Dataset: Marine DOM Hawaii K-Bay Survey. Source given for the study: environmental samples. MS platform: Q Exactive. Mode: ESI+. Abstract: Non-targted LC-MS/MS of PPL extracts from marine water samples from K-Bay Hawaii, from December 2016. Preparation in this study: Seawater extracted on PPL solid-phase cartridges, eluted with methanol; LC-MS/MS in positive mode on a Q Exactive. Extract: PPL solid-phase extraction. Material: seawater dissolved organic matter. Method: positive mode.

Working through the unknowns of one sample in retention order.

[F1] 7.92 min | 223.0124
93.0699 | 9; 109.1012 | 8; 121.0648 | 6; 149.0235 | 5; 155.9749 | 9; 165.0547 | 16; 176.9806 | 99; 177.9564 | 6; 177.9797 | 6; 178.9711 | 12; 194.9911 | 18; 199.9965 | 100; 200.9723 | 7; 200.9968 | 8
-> Reads as metal adduct ion. Confidence 0.56.

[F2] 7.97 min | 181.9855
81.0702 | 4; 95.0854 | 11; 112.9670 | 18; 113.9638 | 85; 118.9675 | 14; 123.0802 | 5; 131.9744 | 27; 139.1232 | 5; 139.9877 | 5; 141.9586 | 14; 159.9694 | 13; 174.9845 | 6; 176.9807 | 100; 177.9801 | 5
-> Reads as inorganic or metal-containing ion. Confidence 0.80.

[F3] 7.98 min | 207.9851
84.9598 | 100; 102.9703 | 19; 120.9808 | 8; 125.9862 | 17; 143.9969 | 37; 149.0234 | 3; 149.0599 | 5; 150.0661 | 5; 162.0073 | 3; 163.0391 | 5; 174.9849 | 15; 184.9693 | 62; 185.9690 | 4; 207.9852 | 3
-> Reads as inorganic or metal-containing ion. Confidence 0.80.

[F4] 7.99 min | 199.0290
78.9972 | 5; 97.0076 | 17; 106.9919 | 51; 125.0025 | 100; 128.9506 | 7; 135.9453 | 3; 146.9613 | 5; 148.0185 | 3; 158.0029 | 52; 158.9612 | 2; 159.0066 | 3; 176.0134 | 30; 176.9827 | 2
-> Reads as iron adduct ion (FeC7H13NO2+). This scan alone may not settle the call. Confidence 0.95.

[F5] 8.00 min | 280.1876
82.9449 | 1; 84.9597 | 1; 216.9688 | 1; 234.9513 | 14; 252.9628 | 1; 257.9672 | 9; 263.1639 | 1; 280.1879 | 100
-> Reads as inorganic or metal-containing ion. Confidence 0.80.

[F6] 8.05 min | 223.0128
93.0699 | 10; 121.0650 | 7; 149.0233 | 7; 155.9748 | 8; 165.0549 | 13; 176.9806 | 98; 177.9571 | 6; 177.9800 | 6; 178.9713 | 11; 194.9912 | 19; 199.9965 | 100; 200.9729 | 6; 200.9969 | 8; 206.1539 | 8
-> Reads as metal adduct ion. Confidence 0.56.

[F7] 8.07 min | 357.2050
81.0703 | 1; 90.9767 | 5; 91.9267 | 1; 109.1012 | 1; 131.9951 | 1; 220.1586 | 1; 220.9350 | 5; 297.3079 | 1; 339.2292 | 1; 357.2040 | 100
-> Tentative composition C20H30NaO4+. Another ion of the same compound would help confirm this.

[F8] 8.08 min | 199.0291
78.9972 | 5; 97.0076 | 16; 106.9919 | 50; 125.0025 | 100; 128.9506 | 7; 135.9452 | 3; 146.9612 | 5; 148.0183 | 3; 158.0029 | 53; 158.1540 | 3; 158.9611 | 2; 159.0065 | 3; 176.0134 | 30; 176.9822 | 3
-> Reads as iron adduct ion (FeC7H13NO2+). This scan alone may not settle the call. Confidence 0.95.

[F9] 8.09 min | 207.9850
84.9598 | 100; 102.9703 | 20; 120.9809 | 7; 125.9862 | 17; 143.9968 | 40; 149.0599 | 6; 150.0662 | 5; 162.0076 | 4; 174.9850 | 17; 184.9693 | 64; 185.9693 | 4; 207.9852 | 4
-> Reads as inorganic or metal-containing ion. Confidence 0.80.

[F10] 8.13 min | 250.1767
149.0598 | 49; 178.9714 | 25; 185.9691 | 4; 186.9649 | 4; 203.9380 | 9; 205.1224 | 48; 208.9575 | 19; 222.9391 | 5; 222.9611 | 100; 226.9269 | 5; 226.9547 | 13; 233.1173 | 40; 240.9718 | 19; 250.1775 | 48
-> Tentative composition C13H25NNaO2+. Another ion of the same compound would help confirm this. Some main peaks are unassigned, so the spectrum may be mixed.

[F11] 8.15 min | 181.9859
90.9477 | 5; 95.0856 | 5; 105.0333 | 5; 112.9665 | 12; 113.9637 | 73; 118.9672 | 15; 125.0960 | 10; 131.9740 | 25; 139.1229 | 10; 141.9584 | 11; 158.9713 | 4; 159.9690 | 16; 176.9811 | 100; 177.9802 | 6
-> Reads as inorganic or metal-containing ion. Confidence 0.80.

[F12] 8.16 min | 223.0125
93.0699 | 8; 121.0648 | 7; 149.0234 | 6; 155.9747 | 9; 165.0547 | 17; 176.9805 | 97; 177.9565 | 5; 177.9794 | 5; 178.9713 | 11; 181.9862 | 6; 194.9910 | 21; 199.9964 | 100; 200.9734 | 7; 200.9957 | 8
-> Reads as metal adduct ion. Confidence 0.56.

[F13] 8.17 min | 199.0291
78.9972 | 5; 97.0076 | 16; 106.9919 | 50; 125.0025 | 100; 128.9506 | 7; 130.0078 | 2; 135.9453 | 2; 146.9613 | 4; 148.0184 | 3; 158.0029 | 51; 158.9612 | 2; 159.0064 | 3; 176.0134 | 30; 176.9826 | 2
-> Reads as iron adduct ion (FeC7H13NO2+). This scan alone may not settle the call. Confidence 0.95.

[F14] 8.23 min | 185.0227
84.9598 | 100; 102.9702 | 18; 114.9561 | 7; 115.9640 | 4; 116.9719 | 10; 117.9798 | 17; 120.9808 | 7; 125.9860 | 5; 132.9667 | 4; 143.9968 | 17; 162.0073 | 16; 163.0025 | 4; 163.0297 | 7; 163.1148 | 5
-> Reads as calcium adduct ion (CaC5H9N2O3+). Confidence 0.93.

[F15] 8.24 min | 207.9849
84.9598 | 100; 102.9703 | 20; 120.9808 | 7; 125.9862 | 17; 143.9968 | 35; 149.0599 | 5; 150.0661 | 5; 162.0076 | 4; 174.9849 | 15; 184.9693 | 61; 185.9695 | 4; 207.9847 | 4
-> Reads as inorganic or metal-containing ion. Confidence 0.80.

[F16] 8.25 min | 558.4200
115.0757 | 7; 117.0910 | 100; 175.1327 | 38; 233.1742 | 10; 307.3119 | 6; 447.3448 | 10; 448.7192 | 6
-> Tentatively PPG (9), CC(O)COC(C)COC(C)COC(C)COC(C)COC(C)COC(C)COC(C)COC(C)CO (C27H56O10, [M+NH4]+). Class: Organooxygen compounds. Confidence 0.66.
Possible structures for C27H56O10 [M+NH4]+ (probability): PPG (9), CC(O)COC(C)COC(C)COC(C)COC(C)COC(C)COC(C)COC(C)COC(C)CO: 0.66; other: 0.34
Annotated peaks: 233.1742 C12H25O4+; 175.1327 C9H19O3+; 117.0910 C6H13O2+; 115.0757 C6H11O2+

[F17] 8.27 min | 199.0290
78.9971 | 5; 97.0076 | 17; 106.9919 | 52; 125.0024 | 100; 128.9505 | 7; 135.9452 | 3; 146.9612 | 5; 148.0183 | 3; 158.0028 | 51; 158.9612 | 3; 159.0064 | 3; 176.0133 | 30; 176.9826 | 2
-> Reads as iron adduct ion (FeC7H13NO2+). This scan alone may not settle the call. Confidence 0.95.

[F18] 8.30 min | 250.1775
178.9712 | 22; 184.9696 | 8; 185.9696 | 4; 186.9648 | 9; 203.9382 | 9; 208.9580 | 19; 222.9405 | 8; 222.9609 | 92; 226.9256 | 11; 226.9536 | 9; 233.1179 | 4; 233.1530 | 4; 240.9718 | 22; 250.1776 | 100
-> Ion formula C13H25NNaO2+; adduct and structure open. Another ion of the same compound would help confirm this. Some main peaks are unassigned, so the spectrum may be mixed.

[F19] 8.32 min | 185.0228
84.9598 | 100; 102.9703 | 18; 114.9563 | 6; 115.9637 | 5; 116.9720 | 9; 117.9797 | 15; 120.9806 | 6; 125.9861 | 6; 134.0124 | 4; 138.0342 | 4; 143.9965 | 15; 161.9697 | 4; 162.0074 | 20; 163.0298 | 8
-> Reads as calcium adduct ion (CaC5H9N2O3+). Confidence 0.93.

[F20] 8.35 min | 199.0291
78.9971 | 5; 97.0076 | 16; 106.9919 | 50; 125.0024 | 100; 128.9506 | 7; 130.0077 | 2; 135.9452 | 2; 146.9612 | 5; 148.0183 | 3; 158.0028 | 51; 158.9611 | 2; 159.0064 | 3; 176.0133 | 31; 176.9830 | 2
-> Reads as inorganic or metal-containing ion. This scan alone may not settle the call. Confidence 0.78.

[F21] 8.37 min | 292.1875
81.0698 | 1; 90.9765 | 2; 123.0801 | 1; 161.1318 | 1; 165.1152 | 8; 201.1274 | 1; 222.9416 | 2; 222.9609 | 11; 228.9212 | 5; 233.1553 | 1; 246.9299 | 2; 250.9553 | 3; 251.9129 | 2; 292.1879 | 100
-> Ion formula C15H27NNaO3+; adduct and structure open. Another ion of the same compound would help confirm this.

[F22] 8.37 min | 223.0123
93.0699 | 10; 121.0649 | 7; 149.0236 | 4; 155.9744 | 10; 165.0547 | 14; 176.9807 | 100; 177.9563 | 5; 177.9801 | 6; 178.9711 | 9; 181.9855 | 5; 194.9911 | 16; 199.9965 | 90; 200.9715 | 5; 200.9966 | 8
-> Reads as metal adduct ion. Confidence 0.56.

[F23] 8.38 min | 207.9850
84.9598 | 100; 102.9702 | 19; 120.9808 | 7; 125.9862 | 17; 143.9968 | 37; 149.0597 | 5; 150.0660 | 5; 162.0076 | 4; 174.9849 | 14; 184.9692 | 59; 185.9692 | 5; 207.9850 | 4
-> Reads as inorganic or metal-containing ion. Confidence 0.80.

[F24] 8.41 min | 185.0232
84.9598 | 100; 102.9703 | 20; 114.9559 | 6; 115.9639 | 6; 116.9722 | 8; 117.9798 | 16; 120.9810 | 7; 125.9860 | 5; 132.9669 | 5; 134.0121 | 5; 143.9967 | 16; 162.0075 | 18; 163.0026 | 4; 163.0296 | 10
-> Reads as calcium adduct ion (CaC5H9N2O3+). Confidence 0.93.

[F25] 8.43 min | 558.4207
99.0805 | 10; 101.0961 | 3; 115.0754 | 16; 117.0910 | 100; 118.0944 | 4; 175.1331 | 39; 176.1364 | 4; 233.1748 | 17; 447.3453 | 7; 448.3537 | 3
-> Tentatively PPG (9), CC(O)COC(C)COC(C)COC(C)COC(C)COC(C)COC(C)COC(C)COC(C)CO (C27H56O10, [M+NH4]+). Class: Organooxygen compounds. Confidence 0.66.
Possible structures for C27H56O10 [M+NH4]+ (probability): PPG (9), CC(O)COC(C)COC(C)COC(C)COC(C)COC(C)COC(C)COC(C)COC(C)CO: 0.66; other: 0.34
Annotated peaks: 233.1748 C12H25O4+; 175.1331 C9H19O3+; 117.0910 C6H13O2+; 115.0754 C6H11O2+; 99.0805 C6H11O+

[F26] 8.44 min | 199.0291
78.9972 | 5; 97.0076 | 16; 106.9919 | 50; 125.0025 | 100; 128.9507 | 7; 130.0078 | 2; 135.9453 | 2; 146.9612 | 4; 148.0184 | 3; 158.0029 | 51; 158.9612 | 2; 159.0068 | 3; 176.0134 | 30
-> Reads as inorganic or metal-containing ion. This scan alone may not settle the call. Confidence 0.78.

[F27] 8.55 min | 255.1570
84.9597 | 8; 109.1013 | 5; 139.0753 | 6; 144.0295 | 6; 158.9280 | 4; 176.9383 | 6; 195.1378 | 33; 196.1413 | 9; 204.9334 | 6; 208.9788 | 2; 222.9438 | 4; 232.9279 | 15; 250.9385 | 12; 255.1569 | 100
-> Ion formula C12H24NaO4+; adduct and structure open. This scan alone may not settle the call.

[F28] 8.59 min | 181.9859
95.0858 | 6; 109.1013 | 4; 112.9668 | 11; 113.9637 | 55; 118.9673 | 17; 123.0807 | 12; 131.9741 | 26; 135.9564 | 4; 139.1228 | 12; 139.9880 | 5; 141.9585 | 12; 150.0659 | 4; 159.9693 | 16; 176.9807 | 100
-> Reads as inorganic or metal-containing ion. Confidence 0.80.

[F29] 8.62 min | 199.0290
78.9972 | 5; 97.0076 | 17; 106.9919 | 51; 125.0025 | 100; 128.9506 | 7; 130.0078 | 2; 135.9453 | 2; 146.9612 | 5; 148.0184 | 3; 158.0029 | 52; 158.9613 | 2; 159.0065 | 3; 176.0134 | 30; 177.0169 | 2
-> Reads as iron adduct ion (FeC7H13NO2+). This scan alone may not settle the call. Confidence 0.95.
